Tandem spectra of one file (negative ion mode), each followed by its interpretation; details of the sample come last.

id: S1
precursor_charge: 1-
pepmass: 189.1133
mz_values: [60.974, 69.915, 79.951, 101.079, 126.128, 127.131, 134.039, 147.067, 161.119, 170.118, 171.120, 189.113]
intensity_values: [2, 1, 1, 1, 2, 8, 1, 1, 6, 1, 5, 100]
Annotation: Neutral losses: CO to 161.119, C3H6 to 147.067. Retention 186 s.

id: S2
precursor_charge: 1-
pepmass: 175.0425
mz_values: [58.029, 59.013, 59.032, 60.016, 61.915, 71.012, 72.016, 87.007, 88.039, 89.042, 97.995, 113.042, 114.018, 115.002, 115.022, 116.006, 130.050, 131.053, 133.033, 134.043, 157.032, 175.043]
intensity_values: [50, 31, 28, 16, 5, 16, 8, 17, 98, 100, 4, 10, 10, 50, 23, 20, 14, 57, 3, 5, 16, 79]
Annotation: Neutral losses: H2O to 157.032, CO2 to 131.053, C2H4O2 to 115.022, C3H2O3 to 89.042. Retention 630 s.

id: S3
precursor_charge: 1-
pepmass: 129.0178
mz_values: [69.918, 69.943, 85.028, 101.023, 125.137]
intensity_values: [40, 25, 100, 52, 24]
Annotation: Neutral losses: CO to 101.023, CO2 to 85.028. Retention 647 s.

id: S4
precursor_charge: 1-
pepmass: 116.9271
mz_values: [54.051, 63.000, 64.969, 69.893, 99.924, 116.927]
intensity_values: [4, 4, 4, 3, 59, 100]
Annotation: Reads as inorganic or metal-containing ion. Retention 862 s.

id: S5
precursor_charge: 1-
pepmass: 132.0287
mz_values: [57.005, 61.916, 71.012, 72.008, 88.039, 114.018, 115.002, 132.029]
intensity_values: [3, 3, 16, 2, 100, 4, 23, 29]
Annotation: Neutral losses: NH3 to 115.002, CO2 to 88.039. Retention 685 s.

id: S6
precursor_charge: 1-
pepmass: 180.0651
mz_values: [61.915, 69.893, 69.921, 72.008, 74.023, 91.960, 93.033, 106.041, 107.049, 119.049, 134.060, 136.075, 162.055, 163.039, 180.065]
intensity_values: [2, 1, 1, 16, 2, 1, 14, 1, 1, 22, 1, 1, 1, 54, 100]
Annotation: Ion formula probably C9H10NO3-. This spectrum alone may not be enough to confirm it. Retention 589 s.

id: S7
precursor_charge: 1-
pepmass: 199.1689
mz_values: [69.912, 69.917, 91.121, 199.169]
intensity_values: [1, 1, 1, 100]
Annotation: Ion formula probably C12H23O2-. Retention 180 s.

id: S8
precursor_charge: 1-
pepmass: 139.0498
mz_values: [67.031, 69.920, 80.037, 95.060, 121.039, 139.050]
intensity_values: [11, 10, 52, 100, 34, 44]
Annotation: Neutral losses: H2O to 121.039, CO2 to 95.060. Retention 537 s.

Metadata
Species: Mus musculus
Instrument: Thermo Q Exactive Orbitrap
Strain: C57BL/6J
Treatment: L-serine
Health: oxygen-induced retinopathy
Material: retina
Dose: 0.6 ug/g body weight
Time: postnatal day 17
Study: Exogenous L-serine supply protects against retinopathy of prematurity in a murine model
